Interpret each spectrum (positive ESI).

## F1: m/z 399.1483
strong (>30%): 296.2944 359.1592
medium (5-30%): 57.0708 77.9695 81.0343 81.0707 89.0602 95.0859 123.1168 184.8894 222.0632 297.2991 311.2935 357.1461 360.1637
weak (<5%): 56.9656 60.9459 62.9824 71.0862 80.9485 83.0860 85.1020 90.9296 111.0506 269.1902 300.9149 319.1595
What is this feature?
Fragments with one fitting formula: 123.1168 C9H15+, 95.0859 C7H11+, 89.0602 C4H9O2+. Retention time: 14.7 min.

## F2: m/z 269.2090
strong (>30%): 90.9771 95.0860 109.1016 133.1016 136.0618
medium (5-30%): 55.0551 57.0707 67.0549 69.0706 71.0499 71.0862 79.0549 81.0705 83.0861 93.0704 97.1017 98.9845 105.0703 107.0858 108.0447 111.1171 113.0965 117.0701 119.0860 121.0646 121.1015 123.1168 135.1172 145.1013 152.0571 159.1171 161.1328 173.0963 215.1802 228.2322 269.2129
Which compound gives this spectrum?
Unknown. Retention time: 14.7 min.

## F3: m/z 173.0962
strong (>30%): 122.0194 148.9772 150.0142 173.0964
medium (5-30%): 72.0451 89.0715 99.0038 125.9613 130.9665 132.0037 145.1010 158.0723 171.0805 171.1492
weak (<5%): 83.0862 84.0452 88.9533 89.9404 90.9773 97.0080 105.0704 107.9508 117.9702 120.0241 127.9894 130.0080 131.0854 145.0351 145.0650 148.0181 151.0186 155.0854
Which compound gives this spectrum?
Tentative composition C12H13O+. The call may need more than this one scan. Much of the strong signal is not assigned to this ion. Retention time: 14.7 min.

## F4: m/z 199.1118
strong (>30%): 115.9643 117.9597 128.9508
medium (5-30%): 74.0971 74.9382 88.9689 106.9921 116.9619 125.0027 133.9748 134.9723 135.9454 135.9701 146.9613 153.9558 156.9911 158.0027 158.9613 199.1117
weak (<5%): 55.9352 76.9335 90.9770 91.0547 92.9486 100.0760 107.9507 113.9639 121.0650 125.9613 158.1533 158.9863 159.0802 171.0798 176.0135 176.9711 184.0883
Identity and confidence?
Tentative composition C14H15O+. The call may need more than this one scan. Much of the strong signal is not assigned to this ion. Retention time: 14.7 min.

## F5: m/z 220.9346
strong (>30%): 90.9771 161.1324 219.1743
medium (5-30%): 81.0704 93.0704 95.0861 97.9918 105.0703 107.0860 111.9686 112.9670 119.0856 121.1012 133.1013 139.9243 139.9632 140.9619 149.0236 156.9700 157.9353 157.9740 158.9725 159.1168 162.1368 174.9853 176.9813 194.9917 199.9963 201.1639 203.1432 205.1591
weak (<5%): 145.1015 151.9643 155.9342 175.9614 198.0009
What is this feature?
Unassigned. Retention time: 14.7 min.

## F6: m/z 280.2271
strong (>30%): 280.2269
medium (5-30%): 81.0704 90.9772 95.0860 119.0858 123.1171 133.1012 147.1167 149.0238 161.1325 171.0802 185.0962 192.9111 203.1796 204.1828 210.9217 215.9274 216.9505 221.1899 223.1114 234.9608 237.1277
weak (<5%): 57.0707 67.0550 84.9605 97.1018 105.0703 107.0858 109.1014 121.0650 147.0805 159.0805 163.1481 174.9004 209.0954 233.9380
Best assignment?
Fragments with one fitting formula: 163.1481 C12H19+, 161.1325 C12H17+, 147.1167 C11H15+, 133.1012 C10H13+, 123.1171 C9H15+, 121.0650 C8H9O+, 119.0858 C9H11+, 109.1014 C8H13+, 107.0858 C8H11+, 105.0703 C8H9+, 97.1018 C7H13+, 95.0860 C7H11+, 81.0704 C6H9+. Retention time: 14.8 min.

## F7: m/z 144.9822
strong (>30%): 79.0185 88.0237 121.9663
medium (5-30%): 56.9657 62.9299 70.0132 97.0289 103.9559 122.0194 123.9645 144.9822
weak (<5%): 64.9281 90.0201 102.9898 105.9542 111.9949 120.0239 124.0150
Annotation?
Not annotated. Retention time: 14.8 min.

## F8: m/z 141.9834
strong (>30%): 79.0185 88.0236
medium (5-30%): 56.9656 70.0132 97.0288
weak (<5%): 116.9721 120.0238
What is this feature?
Fragments with one fitting formula: 79.0185 C5H3O+. Retention time: 14.8 min.

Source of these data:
Sample origin: Streptomyces nojiriensis
Acquired on: Q Exactive HF
Study design: Test upload of LC-MS data from Streptomyces nojiriensis, strain JCM3382, with three runs that appear to be replicates.
Strain: JCM3382
Data set: Test upload 20210730 test Data set
MassIVE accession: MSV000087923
